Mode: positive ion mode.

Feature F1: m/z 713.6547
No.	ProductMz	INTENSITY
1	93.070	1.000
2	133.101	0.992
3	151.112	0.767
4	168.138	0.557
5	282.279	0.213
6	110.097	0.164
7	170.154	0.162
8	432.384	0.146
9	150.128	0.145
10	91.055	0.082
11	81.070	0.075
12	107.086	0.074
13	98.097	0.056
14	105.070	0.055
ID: Candidate ion formulas, none certain: C46H85N2O3+ 0.63. The first would be C46H84N2O3 as [M+H]+. Assuming C46H85N2O3+: assigned ions: 432.384 C28H50NO2+, 282.279 C18H36NO+, 170.154 C10H20NO+, 168.138 C10H18NO+, 151.112 C10H15O+, 150.128 C10H16N+, 133.101 C10H13+, 110.097 C7H12N+, 107.086 C8H11+, 105.070 C8H9+, 98.097 C6H12N+, 93.070 C7H9+, 91.055 C7H7+, 81.070 C6H9+. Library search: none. Retention time: 12.3 min.

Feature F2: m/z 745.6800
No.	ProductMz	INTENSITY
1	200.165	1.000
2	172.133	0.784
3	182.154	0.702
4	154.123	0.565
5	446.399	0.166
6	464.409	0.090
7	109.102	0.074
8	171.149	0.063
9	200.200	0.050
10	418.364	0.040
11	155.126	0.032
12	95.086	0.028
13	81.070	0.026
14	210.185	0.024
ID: By mass alone: 109.102 C8H13+. Candidate ion formulas, none certain: C47H89N2O4+ 0.30. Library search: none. Retention time: 12.3 min.

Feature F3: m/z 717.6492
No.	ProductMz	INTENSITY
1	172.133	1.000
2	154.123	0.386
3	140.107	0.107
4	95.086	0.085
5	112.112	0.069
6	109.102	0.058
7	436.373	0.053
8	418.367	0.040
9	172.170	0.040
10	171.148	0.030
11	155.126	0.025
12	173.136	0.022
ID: By mass alone: 140.107 C8H14NO+, 112.112 C7H14N+, 109.102 C8H13+, 95.086 C7H11+. Candidate ion formulas, none certain: C45H85N2O4+ 0.49. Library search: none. Retention time: 12.4 min.

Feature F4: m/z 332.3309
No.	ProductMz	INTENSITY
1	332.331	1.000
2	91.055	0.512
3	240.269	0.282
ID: Tentatively Benzyl-dimethyl-tetradecylammonium, CCCCCCCCCCCCCC[N+](C)(C)Cc1ccccc1 or a related isomer (C23H42N, [M]+). Confidence 0.63. Retention time: 12.4 min.
Peaks: 91.055 C7H7+; 240.269 C16H34N+ (C7H8 lost); 332.331 C23H42N+ precursor
Structure candidates, most likely first: Benzyl-dimethyl-tetradecylammonium, CCCCCCCCCCCCCC[N+](C)(C)Cc1ccccc1 as [M]+: 0.63; Piptamine(antibiotic), CCCCCCCCCCCCCCCN(C)Cc1ccccc1 as [M+H]+: 0.03; N-benzylhexadecan-1-amine, CCCCCCCCCCCCCCCCNCc1ccccc1 as [M+H]+: 0.03; something else: 0.31

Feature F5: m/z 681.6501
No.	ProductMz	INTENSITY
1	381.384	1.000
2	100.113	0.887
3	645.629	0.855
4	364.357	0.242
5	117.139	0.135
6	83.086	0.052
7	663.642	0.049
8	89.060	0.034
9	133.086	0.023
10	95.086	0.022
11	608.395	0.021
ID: Tentatively CCCCCCC(O)CCCCCCCCCCC(=O)NCCCCCCNC(=O)CCCCCCCCCCC(O)CCCCCC or a related isomer (C42H84N2O4, [M+H]+). Class: Fatty Acyls. Confidence 0.58. Retention time: 12.4 min.
Peaks: 83.086 C6H11+; 100.113 C6H14N+; 117.139 C6H17N2+; 381.384 C24H49N2O+; 645.629 C42H81N2O2+ (2 H2O lost); 663.642 C42H83N2O3+ (H2O lost)
Structure candidates for C42H84N2O4 [M+H]+, most likely first: CCCCCCC(O)CCCCCCCCCCC(=O)NCCCCCCNC(=O)CCCCCCCCCCC(O)CCCCCC: 0.58; something else: 0.42

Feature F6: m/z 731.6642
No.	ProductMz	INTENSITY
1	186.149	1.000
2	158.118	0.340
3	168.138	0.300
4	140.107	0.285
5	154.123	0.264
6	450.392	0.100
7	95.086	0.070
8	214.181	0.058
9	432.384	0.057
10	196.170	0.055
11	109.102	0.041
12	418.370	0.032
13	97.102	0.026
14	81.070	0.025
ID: By mass alone: 158.118 C8H16NO2+, 140.107 C8H14NO+, 95.086 C7H11+. Candidate ion formulas, none certain: C46H87N2O4+ 0.19. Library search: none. Retention time: 12.4 min.

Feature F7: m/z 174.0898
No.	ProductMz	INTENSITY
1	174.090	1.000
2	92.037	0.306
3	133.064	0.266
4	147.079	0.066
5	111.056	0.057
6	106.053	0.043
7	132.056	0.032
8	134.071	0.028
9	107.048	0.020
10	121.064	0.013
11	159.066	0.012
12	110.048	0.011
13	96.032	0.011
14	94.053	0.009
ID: Losses from the precursor: HCN to 147.079. By mass alone: 134.071 C7H8N3+, 132.056 C7H6N3+. Formula: undetermined. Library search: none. Retention time: 12.4 min.

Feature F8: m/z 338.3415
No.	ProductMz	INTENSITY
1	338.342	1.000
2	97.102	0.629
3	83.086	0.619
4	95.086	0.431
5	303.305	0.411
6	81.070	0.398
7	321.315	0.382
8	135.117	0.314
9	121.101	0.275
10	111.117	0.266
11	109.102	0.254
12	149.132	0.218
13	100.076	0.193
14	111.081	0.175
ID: Ion C22H44NO+, likely [M+H]+ of C22H43NO; structure open. Confidence 0.98. Retention time: 12.4 min.
Peaks: 81.070 C6H9+; 83.086 C6H11+; 95.086 C7H11+; 97.102 C7H13+; 100.076 C5H10NO+; 109.102 C8H13+; 111.081 C7H11O+; 111.117 C8H15+; 121.101 C9H13+; 135.117 C10H15+; 149.132 C11H17+; 303.305 C22H39+ (H2O + NH3 lost); 338.342 C22H44NO+ precursor

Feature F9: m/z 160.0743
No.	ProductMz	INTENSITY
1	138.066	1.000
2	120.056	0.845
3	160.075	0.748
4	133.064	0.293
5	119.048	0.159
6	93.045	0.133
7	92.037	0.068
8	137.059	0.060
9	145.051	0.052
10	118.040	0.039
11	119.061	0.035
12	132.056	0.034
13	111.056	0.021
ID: Losses from the precursor: HCN to 133.064. By mass alone: 145.051 C7H5N4+, 120.056 C6H6N3+, 93.045 C5H5N2+. Formula: undetermined. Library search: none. Retention time: 12.4 min.

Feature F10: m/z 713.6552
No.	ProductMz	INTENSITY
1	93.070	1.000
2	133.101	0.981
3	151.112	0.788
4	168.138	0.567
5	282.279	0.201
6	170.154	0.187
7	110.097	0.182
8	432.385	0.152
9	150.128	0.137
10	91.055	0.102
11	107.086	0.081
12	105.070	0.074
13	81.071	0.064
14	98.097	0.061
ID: Candidate ion formulas, none certain: C46H85N2O3+ 0.79. The first would be C46H84N2O3 as [M+H]+. Assuming C46H85N2O3+: assigned ions: 432.385 C28H50NO2+, 170.154 C10H20NO+, 168.138 C10H18NO+, 151.112 C10H15O+, 150.128 C10H16N+, 133.101 C10H13+, 110.097 C7H12N+, 107.086 C8H11+, 105.070 C8H9+, 98.097 C6H12N+, 93.070 C7H9+, 91.055 C7H7+, 81.071 C6H9+. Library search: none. Retention time: 12.4 min.

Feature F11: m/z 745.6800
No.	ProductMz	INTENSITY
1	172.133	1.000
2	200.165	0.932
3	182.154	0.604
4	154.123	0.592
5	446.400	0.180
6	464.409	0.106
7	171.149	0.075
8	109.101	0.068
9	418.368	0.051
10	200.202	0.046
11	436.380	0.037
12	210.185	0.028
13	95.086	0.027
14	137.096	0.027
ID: By mass alone: 109.101 C8H13+. Candidate ion formulas, none certain: C47H89N2O4+ 0.21. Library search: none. Retention time: 12.4 min.

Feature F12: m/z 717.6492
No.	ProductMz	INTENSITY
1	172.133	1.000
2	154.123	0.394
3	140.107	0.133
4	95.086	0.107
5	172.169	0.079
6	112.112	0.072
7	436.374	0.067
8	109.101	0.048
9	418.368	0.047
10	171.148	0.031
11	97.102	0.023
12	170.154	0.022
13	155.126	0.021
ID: By mass alone: 112.112 C7H14N+, 95.086 C7H11+. Formula: undetermined. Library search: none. Retention time: 12.4 min.

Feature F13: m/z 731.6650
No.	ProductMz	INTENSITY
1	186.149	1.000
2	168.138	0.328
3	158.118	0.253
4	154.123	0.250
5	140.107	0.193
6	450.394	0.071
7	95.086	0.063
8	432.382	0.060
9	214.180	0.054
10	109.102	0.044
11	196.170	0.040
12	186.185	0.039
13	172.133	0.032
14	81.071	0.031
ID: By mass alone: 140.107 C8H14NO+, 95.086 C7H11+. Candidate ion formulas, none certain: C46H87N2O4+ 0.47. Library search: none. Retention time: 12.5 min.

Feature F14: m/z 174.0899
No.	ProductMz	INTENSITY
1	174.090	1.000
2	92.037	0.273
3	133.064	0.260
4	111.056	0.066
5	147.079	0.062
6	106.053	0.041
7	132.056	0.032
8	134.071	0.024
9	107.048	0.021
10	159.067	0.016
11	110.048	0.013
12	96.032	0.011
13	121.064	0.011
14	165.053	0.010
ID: Losses from the precursor: HCN to 147.079. By mass alone: 159.067 C8H7N4+, 134.071 C7H8N3+, 132.056 C7H6N3+. Formula: undetermined. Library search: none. Retention time: 12.5 min.

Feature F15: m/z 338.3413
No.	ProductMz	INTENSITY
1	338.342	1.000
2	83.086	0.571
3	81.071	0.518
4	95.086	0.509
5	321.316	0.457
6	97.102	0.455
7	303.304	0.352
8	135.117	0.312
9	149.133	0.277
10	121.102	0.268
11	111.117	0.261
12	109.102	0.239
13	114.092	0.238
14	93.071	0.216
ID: Ion C22H44NO+, likely [M+H]+ of C22H43NO; structure open. Confidence 0.97. Retention time: 12.5 min.
Peaks: 81.071 C6H9+; 83.086 C6H11+; 93.071 C7H9+; 95.086 C7H11+; 97.102 C7H13+; 109.102 C8H13+; 111.117 C8H15+; 114.092 C6H12NO+; 121.102 C9H13+; 135.117 C10H15+; 149.133 C11H17+; 321.316 C22H41O+ (NH3 lost); 338.342 C22H44NO+ precursor

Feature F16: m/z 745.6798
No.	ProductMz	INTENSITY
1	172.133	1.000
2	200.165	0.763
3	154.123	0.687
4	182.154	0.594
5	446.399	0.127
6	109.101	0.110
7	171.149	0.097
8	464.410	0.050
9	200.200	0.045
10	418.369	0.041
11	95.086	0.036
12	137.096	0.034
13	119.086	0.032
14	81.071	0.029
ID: By mass alone: 109.101 C8H13+. Candidate ion formulas, none certain: C47H89N2O4+ 0.20. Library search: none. Retention time: 12.5 min.

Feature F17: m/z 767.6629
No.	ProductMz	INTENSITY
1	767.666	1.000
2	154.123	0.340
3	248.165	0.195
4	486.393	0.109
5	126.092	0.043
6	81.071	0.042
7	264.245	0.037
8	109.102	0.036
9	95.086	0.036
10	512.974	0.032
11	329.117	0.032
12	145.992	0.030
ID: By mass alone: 154.123 C9H16NO+, 126.092 C7H12NO+, 109.102 C8H13+, 95.086 C7H11+, 81.071 C6H9+. Formula: undetermined. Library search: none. Retention time: 12.5 min.

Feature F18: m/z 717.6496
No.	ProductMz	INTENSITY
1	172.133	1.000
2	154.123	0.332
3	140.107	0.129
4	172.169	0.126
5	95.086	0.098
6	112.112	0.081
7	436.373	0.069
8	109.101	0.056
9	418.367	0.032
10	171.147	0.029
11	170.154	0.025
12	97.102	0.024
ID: Candidate ion formulas, none certain: C45H85N2O4+ 0.69. Assuming C45H85N2O4+: fragment formulas: 172.169 C10H22NO+, 172.133 C9H18NO2+, 154.123 C9H16NO+, 140.107 C8H14NO+, 112.112 C7H14N+, 109.101 C8H13+, 95.086 C7H11+. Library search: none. Retention time: 12.6 min.

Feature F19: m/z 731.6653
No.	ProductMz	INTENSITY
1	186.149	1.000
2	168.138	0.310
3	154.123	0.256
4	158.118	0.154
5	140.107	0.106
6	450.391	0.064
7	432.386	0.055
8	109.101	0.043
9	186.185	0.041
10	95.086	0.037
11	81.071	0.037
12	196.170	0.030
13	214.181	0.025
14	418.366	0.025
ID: Candidate ion formulas, none certain: C46H87N2O4+ 0.76. Assuming C46H87N2O4+: peaks explained: 432.386 C28H50NO2+, 186.185 C11H24NO+, 186.149 C10H20NO2+, 168.138 C10H18NO+, 158.118 C8H16NO2+, 154.123 C9H16NO+, 140.107 C8H14NO+, 109.101 C8H13+. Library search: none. Retention time: 12.6 min.

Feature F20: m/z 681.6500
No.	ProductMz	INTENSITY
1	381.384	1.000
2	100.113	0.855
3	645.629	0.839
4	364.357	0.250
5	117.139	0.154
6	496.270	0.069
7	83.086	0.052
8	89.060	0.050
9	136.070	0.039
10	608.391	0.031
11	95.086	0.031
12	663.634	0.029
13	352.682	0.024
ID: Tentatively CCCCCCC(O)CCCCCCCCCCC(=O)NCCCCCCNC(=O)CCCCCCCCCCC(O)CCCCCC or a related isomer (C42H84N2O4, [M+H]+). Confidence 0.59. Retention time: 12.6 min.
Peaks: 83.086 C6H11+; 100.113 C6H14N+; 117.139 C6H17N2+; 364.357 C24H46NO+; 381.384 C24H49N2O+; 645.629 C42H81N2O2+ (2 H2O lost)
Structure candidates for C42H84N2O4 [M+H]+, most likely first: CCCCCCC(O)CCCCCCCCCCC(=O)NCCCCCCNC(=O)CCCCCCCCCCC(O)CCCCCC: 0.59; something else: 0.41

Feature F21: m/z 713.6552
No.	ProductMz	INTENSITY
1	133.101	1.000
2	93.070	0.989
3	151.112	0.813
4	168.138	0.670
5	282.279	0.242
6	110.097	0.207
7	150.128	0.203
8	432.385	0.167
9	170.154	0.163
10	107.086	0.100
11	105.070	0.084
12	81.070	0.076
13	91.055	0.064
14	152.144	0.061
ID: Candidate ion formulas, none certain: C46H85N2O3+ 0.65. The first would be C46H84N2O3 as [M+H]+. Assuming C46H85N2O3+: main product ions: 432.385 C28H50NO2+, 282.279 C18H36NO+, 170.154 C10H20NO+, 168.138 C10H18NO+, 152.144 C10H18N+, 151.112 C10H15O+, 150.128 C10H16N+, 133.101 C10H13+, 110.097 C7H12N+, 107.086 C8H11+, 105.070 C8H9+, 93.070 C7H9+, 91.055 C7H7+, 81.070 C6H9+. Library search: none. Retention time: 12.6 min.

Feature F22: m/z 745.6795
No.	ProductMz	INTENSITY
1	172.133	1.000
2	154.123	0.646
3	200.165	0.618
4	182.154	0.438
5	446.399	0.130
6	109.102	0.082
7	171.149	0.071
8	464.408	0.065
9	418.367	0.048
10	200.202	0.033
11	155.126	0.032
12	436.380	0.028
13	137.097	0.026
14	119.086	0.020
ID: By mass alone: 109.102 C8H13+. Candidate ion formulas, none certain: C47H89N2O4+ 0.14. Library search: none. Retention time: 12.6 min.

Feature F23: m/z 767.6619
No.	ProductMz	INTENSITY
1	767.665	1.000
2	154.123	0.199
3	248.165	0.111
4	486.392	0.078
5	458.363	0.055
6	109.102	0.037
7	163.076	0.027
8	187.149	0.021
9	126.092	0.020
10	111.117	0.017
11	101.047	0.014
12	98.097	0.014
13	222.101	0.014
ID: By mass alone: 126.092 C7H12NO+, 111.117 C8H15+, 109.102 C8H13+. Formula: undetermined. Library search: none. Retention time: 12.6 min.

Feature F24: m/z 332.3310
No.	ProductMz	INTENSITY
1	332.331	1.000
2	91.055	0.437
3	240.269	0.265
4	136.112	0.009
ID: Tentatively Benzyl-dimethyl-tetradecylammonium, CCCCCCCCCCCCCC[N+](C)(C)Cc1ccccc1 or a related isomer (C23H42N, [M]+). Confidence 0.63. Retention time: 12.6 min.
Peaks: 91.055 C7H7+; 240.269 C16H34N+ (C7H8 lost); 332.331 C23H42N+ precursor
Structure candidates, most likely first: Benzyl-dimethyl-tetradecylammonium, CCCCCCCCCCCCCC[N+](C)(C)Cc1ccccc1 as [M]+: 0.63; Piptamine(antibiotic), CCCCCCCCCCCCCCCN(C)Cc1ccccc1 as [M+H]+: 0.03; N-benzyl-14-methylpentadecan-1-amine, CC(C)CCCCCCCCCCCCCNCc1ccccc1 as [M+H]+: 0.03; something else: 0.31

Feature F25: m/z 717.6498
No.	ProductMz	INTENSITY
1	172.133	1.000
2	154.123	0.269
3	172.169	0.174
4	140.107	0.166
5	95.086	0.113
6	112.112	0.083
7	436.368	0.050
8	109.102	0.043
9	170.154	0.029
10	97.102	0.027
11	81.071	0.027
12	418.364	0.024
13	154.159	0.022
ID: Candidate ion formulas, none certain: C45H85N2O4+ 0.63. Assuming C45H85N2O4+: fragments: 172.169 C10H22NO+, 172.133 C9H18NO2+, 154.123 C9H16NO+, 140.107 C8H14NO+, 112.112 C7H14N+, 109.102 C8H13+, 95.086 C7H11+. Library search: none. Retention time: 12.7 min.

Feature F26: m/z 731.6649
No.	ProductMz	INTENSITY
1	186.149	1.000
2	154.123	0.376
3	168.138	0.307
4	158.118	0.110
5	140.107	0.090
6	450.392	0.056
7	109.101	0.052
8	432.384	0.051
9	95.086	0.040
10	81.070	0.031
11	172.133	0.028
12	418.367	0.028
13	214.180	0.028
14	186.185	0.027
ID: By mass alone: 158.118 C8H16NO2+, 109.101 C8H13+. Candidate ion formulas, none certain: C46H87N2O4+ 0.31. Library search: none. Retention time: 12.7 min.

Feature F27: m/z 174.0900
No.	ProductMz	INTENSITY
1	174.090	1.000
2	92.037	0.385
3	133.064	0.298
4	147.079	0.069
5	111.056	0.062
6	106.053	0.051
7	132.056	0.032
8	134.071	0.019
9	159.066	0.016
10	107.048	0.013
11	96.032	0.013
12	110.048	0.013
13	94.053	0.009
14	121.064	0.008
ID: Losses from the precursor: HCN to 147.079. By mass alone: 134.071 C7H8N3+, 132.056 C7H6N3+. Formula: undetermined. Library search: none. Retention time: 12.7 min.

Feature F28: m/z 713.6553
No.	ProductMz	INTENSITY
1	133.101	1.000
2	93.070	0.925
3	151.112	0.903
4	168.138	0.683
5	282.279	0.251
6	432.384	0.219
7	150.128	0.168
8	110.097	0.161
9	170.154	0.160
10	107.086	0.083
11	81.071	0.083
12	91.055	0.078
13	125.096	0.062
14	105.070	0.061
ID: Candidate ion formulas, none certain: C46H85N2O3+ 0.60. The first would be C46H84N2O3 as [M+H]+. Assuming C46H85N2O3+: main product ions: 432.384 C28H50NO2+, 170.154 C10H20NO+, 168.138 C10H18NO+, 151.112 C10H15O+, 150.128 C10H16N+, 133.101 C10H13+, 125.096 C8H13O+, 110.097 C7H12N+, 107.086 C8H11+, 105.070 C8H9+, 93.070 C7H9+, 91.055 C7H7+, 81.071 C6H9+. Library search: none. Retention time: 12.7 min.

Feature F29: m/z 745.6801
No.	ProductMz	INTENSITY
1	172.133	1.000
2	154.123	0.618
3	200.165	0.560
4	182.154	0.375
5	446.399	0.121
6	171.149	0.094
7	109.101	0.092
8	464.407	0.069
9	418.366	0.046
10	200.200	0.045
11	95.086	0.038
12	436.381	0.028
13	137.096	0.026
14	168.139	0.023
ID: By mass alone: 109.101 C8H13+. Candidate ion formulas, none certain: C47H89N2O4+ 0.27. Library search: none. Retention time: 12.7 min.

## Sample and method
Source given for the study: environmental samples
Mass spectrometer: Q Exactive
Preparation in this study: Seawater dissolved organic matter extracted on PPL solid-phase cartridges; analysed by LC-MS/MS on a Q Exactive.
This injection: setting: coastal survey (MBHUI); material: seawater dissolved organic matter (PPL extract); extract: PPL solid phase extraction
Study: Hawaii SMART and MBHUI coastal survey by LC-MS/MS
